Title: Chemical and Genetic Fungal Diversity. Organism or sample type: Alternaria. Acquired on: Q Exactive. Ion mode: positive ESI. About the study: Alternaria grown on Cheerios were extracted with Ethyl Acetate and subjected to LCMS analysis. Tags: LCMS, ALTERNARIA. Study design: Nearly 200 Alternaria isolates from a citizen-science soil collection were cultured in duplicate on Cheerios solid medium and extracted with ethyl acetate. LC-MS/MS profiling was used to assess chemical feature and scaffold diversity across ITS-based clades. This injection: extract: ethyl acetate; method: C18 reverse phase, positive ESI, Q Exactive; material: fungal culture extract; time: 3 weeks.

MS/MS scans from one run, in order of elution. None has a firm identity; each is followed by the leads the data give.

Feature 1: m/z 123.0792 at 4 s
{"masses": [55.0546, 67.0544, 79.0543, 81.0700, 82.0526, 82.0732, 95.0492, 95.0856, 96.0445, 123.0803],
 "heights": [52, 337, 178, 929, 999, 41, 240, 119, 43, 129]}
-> The ion is C8H11O+. Confidence 0.92.

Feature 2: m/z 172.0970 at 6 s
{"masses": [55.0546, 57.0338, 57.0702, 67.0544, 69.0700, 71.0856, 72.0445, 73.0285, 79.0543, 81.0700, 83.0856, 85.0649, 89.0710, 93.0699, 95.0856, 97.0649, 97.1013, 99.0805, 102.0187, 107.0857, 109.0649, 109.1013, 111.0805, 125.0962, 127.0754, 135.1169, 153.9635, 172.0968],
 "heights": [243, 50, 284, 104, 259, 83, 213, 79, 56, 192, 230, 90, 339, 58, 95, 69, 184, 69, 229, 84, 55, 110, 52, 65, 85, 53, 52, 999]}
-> Precursor loses CH3NO to 127.0754, C2H5NO2 to 97.0649. Likely formula C8H13NO3 ([M+H]+, ion C8H14NO3+). Confidence 0.83.

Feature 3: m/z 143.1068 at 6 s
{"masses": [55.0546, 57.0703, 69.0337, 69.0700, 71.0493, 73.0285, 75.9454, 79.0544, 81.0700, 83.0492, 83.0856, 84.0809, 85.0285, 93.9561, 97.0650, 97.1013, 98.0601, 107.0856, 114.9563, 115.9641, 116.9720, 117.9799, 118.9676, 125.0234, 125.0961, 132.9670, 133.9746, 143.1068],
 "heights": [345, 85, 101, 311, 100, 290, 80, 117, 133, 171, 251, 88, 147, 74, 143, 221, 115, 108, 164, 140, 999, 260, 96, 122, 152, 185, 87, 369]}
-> Precursor loses H2O to 125.0961, CH2O2 to 97.1013, C2H6O to 97.0650, C2H4O2 to 83.0856. Likely formula C8H14O2 ([M+H]+, ion C8H15O2+). Confidence 0.83.
Possible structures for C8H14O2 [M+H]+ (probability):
  CCCC1CCCC(=O)O1 9%
  something else 91%

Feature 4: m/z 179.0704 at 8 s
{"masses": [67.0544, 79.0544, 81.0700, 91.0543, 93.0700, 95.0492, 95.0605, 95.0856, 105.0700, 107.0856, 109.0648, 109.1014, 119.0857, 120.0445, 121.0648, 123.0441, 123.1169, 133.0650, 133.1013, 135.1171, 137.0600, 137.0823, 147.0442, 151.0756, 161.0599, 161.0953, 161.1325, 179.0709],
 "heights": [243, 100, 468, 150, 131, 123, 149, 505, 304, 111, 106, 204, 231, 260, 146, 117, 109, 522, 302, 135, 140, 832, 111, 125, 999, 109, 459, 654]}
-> Precursor loses H2O to 161.0599, C2H2O to 137.0600, CH2O2 to 133.0650, C2H2O3 to 105.0700. Likely formula C10H10O3 ([M+H]+, ion C10H11O3+). Confidence 0.83.

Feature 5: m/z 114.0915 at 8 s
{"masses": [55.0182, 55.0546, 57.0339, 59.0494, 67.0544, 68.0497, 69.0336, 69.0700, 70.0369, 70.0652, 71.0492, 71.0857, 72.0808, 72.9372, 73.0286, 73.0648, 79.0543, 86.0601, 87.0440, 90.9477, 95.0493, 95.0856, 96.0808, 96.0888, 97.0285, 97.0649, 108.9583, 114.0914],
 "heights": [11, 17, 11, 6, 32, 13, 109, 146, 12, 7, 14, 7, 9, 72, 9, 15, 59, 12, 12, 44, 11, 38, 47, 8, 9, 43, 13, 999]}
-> Precursor loses H2O to 96.0808, H2O + NH3 to 79.0543, CH3NO to 69.0700, C2H7N to 69.0336. [M+H]+ of C6H11NO, probably Caprolactam, OC1=NCCCCC1. Confidence 0.71.
Possible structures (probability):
  Caprolactam, OC1=NCCCCC1 as [M+H]+ 71%
  Aminocaproic acid, NCCCCCC(=O)O as [M+H-H2O]+ 8%
  something else 21%

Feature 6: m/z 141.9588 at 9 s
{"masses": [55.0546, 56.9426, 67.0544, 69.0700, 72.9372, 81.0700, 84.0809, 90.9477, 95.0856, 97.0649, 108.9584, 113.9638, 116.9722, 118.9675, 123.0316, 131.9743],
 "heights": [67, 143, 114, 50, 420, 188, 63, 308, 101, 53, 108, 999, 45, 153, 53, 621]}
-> Likely inorganic or metal-containing ion. Confidence 0.80.

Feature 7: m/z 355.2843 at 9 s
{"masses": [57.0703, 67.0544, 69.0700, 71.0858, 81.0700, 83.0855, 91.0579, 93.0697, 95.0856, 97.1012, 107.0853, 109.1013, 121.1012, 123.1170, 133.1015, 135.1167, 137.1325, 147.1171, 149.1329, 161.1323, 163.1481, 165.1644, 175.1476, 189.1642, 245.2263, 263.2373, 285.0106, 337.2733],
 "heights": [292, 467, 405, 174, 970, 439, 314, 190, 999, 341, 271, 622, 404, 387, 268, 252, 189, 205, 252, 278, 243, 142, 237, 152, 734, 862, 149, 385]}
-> Precursor loses H2O to 337.2733. Likely formula C21H38O4 ([M+H]+, ion C21H39O4+). Confidence 0.97.

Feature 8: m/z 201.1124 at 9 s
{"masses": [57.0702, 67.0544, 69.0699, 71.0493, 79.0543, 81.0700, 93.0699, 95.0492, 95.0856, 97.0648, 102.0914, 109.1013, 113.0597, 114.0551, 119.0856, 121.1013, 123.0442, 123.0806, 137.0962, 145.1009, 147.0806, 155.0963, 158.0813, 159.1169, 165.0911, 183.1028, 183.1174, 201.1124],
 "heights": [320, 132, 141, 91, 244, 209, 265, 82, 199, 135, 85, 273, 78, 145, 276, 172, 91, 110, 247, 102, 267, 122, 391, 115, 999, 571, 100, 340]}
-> Precursor loses H2O to 183.1028, 2 H2O to 165.0911, 3 H2O to 147.0806, CH2O2 + H2O to 137.0962. Likely formula C10H16O4 ([M+H]+, ion C10H17O4+). Confidence 0.86.

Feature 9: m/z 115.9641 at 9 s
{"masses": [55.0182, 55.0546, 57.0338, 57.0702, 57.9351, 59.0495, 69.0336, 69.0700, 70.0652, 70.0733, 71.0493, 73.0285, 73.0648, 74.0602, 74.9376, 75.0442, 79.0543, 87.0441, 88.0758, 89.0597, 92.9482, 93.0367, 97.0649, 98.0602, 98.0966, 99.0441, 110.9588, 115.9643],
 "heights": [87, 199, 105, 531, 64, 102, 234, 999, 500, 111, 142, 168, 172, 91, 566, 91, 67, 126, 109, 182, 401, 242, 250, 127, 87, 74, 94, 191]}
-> No annotation.

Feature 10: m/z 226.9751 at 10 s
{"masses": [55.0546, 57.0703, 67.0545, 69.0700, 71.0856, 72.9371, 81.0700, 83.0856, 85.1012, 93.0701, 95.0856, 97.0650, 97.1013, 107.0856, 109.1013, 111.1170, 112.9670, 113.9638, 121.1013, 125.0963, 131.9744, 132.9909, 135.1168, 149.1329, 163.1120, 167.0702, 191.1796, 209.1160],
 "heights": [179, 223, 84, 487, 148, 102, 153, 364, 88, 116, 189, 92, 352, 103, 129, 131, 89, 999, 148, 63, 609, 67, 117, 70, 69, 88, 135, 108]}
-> Reads as iron adduct ion (FeC6H7N2O4+). Confidence 0.68.

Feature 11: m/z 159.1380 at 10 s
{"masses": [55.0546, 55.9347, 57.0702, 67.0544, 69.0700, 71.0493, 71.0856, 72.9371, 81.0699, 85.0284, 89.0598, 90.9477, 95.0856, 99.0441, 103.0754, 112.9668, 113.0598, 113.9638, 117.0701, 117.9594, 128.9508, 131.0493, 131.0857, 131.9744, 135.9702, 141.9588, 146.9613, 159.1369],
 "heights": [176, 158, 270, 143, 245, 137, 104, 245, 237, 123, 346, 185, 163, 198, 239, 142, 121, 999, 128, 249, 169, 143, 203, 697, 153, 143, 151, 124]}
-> Precursor loses C4H8 to 103.0754. Likely formula C9H18O2 ([M+H]+, ion C9H19O2+). Much of the strong signal is not assigned to this ion.

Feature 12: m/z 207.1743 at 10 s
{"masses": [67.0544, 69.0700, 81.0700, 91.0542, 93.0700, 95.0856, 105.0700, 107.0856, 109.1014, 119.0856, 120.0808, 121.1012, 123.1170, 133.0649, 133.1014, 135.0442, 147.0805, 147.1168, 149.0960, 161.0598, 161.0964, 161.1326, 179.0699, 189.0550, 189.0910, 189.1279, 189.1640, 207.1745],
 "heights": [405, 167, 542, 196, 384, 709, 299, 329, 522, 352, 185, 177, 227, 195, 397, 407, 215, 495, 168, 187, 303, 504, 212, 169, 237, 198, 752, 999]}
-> Precursor loses H2O to 189.1640, C2H6O to 161.1326. Low-mass fragments fit 161.1326 C12H17+, 147.1168 C11H15+, 109.1014 C8H13+, 95.0856 C7H11+, 81.0700 C6H9+. Candidate ion formulas, none certain: C14H23O+, score 0.95.

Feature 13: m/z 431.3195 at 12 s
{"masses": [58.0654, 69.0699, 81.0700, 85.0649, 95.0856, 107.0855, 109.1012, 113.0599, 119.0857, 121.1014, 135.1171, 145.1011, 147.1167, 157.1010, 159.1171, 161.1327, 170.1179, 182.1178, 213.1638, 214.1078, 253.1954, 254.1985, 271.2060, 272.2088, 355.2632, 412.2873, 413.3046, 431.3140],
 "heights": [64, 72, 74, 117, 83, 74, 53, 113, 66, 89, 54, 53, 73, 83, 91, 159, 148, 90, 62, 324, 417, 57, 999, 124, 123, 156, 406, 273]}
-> Low-mass fragments fit 170.1179 C9H16NO2+, 161.1327 C12H17+, 159.1171 C12H15+, 113.0599 C6H9O2+, 85.0649 C5H9O+.

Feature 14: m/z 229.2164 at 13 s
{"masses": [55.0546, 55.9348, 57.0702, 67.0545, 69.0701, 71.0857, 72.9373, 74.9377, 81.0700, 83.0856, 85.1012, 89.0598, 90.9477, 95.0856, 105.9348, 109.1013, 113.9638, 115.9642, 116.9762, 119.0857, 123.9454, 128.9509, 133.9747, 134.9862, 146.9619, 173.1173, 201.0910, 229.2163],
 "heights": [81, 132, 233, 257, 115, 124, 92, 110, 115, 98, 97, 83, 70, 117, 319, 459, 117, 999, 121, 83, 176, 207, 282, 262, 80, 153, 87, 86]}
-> Tentative composition C14H29O2+. Much of the strong signal is not assigned to this ion.

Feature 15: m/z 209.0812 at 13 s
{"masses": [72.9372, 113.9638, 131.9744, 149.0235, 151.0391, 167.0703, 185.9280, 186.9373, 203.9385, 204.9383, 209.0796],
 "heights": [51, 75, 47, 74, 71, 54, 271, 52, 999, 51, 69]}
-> Tentative composition C11H13O4+. May be an in-source fragment. Much of the strong signal is not assigned to this ion.

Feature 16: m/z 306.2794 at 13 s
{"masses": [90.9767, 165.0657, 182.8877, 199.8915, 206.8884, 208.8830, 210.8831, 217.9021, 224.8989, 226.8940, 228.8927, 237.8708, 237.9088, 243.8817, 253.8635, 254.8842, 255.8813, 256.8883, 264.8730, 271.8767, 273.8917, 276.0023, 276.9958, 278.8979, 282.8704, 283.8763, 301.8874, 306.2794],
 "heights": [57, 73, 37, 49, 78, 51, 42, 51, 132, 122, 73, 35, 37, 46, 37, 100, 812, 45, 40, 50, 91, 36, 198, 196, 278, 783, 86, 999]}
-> The ion is C20H36NO+. A better scan would help confirm this. Much of the strong signal is not assigned to this ion.

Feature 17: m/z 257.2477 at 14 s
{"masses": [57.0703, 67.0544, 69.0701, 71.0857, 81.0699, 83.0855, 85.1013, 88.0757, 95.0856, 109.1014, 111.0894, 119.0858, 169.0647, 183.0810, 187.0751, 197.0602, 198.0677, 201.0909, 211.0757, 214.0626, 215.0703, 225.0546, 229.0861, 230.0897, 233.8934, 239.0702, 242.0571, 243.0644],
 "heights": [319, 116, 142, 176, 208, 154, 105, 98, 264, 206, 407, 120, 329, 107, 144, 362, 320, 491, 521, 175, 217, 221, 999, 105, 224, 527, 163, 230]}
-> Tentative composition C16H33O2+. A better scan would help confirm this.

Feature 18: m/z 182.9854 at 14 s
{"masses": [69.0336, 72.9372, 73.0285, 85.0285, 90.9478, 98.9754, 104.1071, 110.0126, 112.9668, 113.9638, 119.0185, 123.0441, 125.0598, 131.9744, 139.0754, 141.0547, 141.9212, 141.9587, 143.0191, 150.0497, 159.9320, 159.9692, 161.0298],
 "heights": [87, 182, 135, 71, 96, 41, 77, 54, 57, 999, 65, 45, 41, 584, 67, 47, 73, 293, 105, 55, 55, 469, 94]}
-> Likely inorganic or metal-containing ion. Confidence 0.80.

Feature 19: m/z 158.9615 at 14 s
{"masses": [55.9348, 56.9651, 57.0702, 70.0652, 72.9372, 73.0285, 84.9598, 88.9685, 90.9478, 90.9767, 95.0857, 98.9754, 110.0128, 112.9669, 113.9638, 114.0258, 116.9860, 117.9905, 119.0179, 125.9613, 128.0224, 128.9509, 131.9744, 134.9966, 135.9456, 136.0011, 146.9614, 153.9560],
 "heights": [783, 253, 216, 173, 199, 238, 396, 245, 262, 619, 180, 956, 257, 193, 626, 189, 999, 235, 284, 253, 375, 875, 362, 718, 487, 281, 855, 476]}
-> Likely inorganic or metal-containing ion. A better scan would help confirm this. Confidence 0.78.
